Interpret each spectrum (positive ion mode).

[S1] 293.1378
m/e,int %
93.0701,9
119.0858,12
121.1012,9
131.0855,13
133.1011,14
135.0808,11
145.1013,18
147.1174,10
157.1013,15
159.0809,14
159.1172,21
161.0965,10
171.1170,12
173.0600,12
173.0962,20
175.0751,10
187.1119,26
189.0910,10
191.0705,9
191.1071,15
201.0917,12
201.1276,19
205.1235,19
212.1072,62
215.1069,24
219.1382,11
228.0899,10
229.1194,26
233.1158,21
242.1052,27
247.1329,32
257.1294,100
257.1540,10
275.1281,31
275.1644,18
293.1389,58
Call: Small ions: 159.1172 C12H15+, 157.1013 C12H13+, 145.1013 C11H13+. No confident formula. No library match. Retention time: 355 s.

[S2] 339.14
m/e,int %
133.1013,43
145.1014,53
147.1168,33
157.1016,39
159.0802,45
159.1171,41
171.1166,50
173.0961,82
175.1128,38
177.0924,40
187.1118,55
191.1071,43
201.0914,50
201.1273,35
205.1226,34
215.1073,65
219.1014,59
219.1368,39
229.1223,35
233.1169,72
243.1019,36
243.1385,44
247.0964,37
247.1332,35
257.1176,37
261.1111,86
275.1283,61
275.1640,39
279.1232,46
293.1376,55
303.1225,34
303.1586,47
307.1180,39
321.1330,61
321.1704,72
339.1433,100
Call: Likely calcium adduct ion: CaC17H28O2Cl+. Retention time: 356 s.

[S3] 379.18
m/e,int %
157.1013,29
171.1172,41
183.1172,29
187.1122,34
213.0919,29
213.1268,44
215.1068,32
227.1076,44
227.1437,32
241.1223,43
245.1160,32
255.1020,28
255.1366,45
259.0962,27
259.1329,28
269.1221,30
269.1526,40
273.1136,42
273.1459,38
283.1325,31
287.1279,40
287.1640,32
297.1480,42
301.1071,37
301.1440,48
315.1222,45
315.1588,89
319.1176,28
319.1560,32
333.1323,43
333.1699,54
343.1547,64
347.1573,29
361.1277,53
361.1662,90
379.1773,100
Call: Likely calcium adduct ion: CaC16H34NO4Cl+. Retention time: 357 s.

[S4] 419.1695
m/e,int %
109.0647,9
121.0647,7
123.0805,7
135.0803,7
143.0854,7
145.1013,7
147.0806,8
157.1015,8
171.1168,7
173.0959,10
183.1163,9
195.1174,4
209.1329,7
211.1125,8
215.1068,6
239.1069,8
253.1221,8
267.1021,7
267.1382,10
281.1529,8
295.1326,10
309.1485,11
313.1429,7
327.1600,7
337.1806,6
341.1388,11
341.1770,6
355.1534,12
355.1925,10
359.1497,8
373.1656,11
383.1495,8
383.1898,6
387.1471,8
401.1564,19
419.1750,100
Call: Likely metal adduct ion. Retention time: 361 s.

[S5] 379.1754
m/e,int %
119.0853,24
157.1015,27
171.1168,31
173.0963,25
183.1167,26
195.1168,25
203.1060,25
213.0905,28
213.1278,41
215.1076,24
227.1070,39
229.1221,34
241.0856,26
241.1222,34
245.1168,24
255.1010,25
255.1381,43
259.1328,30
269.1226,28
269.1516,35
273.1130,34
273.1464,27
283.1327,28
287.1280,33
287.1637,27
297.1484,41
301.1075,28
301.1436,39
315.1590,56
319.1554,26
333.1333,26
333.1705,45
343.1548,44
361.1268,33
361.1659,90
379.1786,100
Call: Small ions: 171.1168 C13H15+, 157.1015 C12H13+, 119.0853 C9H11+. No confident formula. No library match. Retention time: 363 s.

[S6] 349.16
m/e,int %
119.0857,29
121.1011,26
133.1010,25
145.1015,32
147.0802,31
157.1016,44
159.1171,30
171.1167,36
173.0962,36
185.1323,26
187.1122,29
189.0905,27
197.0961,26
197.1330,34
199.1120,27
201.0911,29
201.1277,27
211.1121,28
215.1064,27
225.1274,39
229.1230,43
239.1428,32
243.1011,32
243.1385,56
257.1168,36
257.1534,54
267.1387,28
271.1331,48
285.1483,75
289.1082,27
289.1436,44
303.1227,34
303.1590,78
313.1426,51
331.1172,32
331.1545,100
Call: Small ions: 171.1167 C13H15+, 157.1016 C12H13+, 145.1015 C11H13+. No confident formula. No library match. Retention time: 364 s.

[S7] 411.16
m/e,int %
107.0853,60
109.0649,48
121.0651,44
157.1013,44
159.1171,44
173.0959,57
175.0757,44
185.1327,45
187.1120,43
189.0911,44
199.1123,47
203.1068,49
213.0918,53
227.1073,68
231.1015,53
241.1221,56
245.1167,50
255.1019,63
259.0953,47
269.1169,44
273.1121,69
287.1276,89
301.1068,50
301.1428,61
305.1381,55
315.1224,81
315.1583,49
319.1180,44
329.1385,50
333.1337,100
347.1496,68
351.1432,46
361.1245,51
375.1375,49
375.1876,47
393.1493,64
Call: Likely calcium adduct ion: CaC15H33NO7S+. Retention time: 365 s.

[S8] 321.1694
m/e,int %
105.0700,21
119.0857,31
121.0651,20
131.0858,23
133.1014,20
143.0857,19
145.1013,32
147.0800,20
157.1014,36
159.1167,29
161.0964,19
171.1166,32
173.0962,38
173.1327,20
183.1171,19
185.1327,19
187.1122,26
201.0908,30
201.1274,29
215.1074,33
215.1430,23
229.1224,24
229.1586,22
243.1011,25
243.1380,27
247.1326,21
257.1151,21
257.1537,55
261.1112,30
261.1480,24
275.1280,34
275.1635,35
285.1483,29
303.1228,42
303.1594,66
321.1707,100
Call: Small ions: 171.1166 C13H15+, 157.1014 C12H13+, 145.1013 C11H13+. No confident formula. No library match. Retention time: 365 s.

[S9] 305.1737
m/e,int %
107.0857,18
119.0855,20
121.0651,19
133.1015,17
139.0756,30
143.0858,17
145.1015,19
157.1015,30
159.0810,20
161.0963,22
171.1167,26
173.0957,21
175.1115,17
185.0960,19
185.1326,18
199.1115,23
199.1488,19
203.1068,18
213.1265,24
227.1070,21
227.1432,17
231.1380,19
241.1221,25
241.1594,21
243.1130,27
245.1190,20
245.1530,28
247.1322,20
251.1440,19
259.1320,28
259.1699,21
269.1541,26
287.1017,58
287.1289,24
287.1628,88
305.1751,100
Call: Small ions: 171.1167 C13H15+, 157.1015 C12H13+, 139.0756 C8H11O2+. No confident formula. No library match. Retention time: 366 s.

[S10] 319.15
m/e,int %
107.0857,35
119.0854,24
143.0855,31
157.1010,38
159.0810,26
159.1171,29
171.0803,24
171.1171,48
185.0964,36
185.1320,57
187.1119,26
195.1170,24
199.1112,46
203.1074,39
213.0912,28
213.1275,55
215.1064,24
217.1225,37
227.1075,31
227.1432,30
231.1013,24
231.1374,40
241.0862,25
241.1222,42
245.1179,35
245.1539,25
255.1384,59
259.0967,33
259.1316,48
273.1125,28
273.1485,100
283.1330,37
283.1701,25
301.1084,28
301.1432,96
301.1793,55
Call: Small ions: 157.1010 C12H13+, 143.0855 C11H11+, 107.0857 C8H11+. No confident formula. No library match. Retention time: 367 s.

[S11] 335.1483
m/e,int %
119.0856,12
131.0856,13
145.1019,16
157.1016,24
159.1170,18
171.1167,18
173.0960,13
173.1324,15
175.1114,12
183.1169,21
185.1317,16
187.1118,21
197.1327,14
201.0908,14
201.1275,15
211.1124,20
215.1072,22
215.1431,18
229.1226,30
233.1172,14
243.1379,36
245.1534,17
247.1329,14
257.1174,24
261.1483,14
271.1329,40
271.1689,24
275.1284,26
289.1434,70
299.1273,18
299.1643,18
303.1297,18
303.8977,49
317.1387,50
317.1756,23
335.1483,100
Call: Small ions: 171.1167 C13H15+, 159.1170 C12H15+, 157.1016 C12H13+. No confident formula. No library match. Retention time: 371 s.

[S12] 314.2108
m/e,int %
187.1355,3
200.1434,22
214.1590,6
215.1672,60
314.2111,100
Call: No confident formula. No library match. Retention time: 372 s.

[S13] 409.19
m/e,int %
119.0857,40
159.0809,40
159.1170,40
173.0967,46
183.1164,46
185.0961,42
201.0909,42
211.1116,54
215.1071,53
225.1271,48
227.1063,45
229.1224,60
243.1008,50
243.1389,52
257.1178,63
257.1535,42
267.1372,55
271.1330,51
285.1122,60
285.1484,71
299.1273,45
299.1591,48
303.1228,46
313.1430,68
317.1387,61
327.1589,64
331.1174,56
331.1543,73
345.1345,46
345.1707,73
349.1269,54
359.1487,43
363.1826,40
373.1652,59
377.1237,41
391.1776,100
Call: Likely calcium adduct ion: CaC17H36NO5Cl+. Retention time: 375 s.

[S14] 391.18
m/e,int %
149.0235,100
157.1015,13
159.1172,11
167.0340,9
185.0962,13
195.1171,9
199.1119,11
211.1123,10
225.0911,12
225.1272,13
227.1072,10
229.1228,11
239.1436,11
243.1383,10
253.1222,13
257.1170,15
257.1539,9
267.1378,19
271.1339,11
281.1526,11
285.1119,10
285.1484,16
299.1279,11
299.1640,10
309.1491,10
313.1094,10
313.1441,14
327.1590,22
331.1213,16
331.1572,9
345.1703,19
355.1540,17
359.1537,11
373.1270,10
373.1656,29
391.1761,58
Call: Small ions: 159.1172 C12H15+, 157.1015 C12H13+. No confident formula. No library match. Retention time: 376 s.

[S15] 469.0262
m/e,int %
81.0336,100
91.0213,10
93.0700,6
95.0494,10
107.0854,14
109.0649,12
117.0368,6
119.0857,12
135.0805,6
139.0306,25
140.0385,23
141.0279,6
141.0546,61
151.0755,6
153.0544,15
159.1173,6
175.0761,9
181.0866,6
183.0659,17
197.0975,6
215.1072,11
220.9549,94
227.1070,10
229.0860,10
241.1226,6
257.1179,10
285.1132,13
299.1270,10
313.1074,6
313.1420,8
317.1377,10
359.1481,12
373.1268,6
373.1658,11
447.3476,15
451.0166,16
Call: Small ions: 153.0544 C8H9O3+, 141.0546 C7H9O3+, 81.0336 C5H5O+. No confident formula. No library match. Retention time: 387 s.

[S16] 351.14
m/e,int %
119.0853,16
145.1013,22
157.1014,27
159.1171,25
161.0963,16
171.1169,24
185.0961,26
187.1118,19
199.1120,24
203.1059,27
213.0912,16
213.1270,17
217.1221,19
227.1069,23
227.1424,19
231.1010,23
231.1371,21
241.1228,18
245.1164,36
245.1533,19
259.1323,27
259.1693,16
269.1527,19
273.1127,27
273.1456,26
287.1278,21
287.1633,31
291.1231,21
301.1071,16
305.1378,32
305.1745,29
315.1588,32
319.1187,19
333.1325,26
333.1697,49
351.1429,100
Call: Likely calcium adduct ion: CaC18H28O2Cl+. Retention time: 388 s.

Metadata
Source given for the study: environmental samples
Instrument: Q Exactive
Sample: latitude and longitude as deposited: 34.85 N, 121.60 W; material: seawater dissolved organic matter; method: C18 reverse phase, positive ESI, Q Exactive; extract: PPL solid-phase extraction, methanol elution
Dataset: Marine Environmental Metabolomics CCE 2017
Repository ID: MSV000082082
